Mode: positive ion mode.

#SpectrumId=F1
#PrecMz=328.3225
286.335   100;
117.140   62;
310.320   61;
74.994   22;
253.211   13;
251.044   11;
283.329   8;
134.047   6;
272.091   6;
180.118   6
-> Best ion formula, uncertain: C20H42NO2+. Much of the strong signal is not assigned to this ion. RT 11.0 min.

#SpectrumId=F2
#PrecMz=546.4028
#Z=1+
133.087   100;
291.233   78 "C19H31O2+";
247.206   46 "C17H27O+";
165.092   37 "C10H13O2+";
209.117   25;
121.065   24 "C8H9O+";
177.113   23;
403.234   15 "C20H35O8+ (loss of C9H21N)";
273.223   7 "C19H29O+";
529.374   7
-> [M+NH4]+ of C29H52O8; a weak lead is CCCCCCCCCc1ccc(OCCOCCOCCOCCOCCOCCOCCO)cc1 or something close to it. RT 11.0 min.
Ranked candidates for C29H52O8 [M+NH4]+: CCCCCCCCCc1ccc(OCCOCCOCCOCCOCCOCCOCCO)cc1, p=0.21 | CCCCCCC(C)(C)c1ccc(OCCOCCOCCOCCOCCOCCOCCO)cc1, p=0.17 | none of these, p=0.62

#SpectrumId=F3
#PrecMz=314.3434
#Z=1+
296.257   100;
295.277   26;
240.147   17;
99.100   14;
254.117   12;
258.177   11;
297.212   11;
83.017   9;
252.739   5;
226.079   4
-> Best ion formula, uncertain: C20H44NO+. This scan alone may not settle the call. Much of the strong signal is not assigned to this ion. RT 11.0 min.

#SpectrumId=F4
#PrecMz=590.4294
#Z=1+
133.087   100;
291.233   64 "C19H31O2+";
247.207   40 "C17H27O+";
121.065   26 "C8H9O+";
177.112   26;
165.092   24 "C10H13O2+";
209.117   13;
147.080   10 "C10H11O+";
503.896   6;
424.446   6
-> [M+NH4]+ of C31H56O9; a weak lead is CCCCCCCCCc1ccc(OCCOCCOCCOCCOCCOCCOCCOCCO)cc1 or something close to it. RT 11.0 min.
Ranked candidates for C31H56O9 [M+NH4]+: CCCCCCCCCc1ccc(OCCOCCOCCOCCOCCOCCOCCOCCO)cc1, p=0.33 | CCC(C)CCC(CC)c1ccc(OCCOCCOCCOCCOCCOCCOCCOCCO)cc1, p=0.04 | CCCCCCC(C)(C)c1ccc(OCCOCCOCCOCCOCCOCCOCCOCCO)cc1, p=0.04 | CCCCC(CCCC)c1ccc(OCCOCCOCCOCCOCCOCCOCCOCCO)cc1, p=0.03 | none of these, p=0.56

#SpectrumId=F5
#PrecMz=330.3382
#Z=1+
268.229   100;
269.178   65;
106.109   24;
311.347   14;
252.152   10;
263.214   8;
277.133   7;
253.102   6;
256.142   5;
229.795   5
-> Best ion formula, uncertain: C20H44NO2+. Much of the strong signal is not assigned to this ion. RT 11.0 min.

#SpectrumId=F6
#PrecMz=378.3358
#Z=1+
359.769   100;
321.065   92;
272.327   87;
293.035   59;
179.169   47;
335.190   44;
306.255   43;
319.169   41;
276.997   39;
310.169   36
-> Best ion formula, uncertain: C22H45NNaO2+. Another ion of the same compound would help confirm this. Much of the strong signal is not assigned to this ion. RT 11.1 min.

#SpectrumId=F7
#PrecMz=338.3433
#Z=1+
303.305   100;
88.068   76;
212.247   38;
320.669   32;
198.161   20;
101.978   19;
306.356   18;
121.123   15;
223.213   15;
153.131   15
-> Best ion formula, uncertain: C22H44NO+. Much of the strong signal is not assigned to this ion. RT 11.1 min.

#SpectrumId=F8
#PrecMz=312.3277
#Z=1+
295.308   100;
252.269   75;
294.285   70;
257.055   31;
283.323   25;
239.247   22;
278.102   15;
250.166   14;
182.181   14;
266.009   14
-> Best ion formula, uncertain: C20H42NO+. Much of the strong signal is not assigned to this ion. RT 11.1 min.

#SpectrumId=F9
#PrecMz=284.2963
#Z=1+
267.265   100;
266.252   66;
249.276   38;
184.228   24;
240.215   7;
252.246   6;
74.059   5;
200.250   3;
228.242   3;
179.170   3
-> Best ion formula, uncertain: C18H38NO+. This scan alone may not settle the call. Much of the strong signal is not assigned to this ion. RT 11.1 min.

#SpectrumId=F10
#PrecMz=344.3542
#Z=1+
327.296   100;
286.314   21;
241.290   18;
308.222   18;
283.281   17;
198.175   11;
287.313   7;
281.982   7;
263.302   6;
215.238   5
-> Best ion formula, uncertain: C21H46NO2+. Much of the strong signal is not assigned to this ion. RT 11.3 min.

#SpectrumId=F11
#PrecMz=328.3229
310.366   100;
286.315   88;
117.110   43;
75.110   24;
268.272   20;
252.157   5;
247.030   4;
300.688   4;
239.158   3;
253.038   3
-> Best ion formula, uncertain: C20H42NO2+. Much of the strong signal is not assigned to this ion. RT 11.3 min.

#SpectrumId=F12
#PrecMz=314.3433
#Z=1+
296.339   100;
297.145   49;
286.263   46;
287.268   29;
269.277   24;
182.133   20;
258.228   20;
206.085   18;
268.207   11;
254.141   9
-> Best ion formula, uncertain: C20H44NO+. This scan alone may not settle the call. Much of the strong signal is not assigned to this ion. RT 11.3 min.

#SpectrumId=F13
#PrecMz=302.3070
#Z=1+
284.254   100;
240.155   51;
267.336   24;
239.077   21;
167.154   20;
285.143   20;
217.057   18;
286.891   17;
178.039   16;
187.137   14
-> The ion is C18H40NO2+. Much of the strong signal is not assigned to this ion. RT 11.4 min.

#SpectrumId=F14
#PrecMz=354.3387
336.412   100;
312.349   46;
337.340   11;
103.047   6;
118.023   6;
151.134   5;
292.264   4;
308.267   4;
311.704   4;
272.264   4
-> Best ion formula, uncertain: C22H44NO2+. This scan alone may not settle the call. Much of the strong signal is not assigned to this ion. RT 11.4 min.

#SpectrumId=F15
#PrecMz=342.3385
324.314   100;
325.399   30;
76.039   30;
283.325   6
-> Best ion formula, uncertain: C21H44NO2+. Much of the strong signal is not assigned to this ion. RT 11.4 min.

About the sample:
Organism or sample type: Homo sapiens
Instrument: LTQ Orbitrap Velos
Preparation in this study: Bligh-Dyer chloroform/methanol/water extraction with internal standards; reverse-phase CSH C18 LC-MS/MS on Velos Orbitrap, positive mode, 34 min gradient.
Material: cells
Time: 48 h
Treatment: viral protein orf10 plasmid
Strain: HEK293T
Study: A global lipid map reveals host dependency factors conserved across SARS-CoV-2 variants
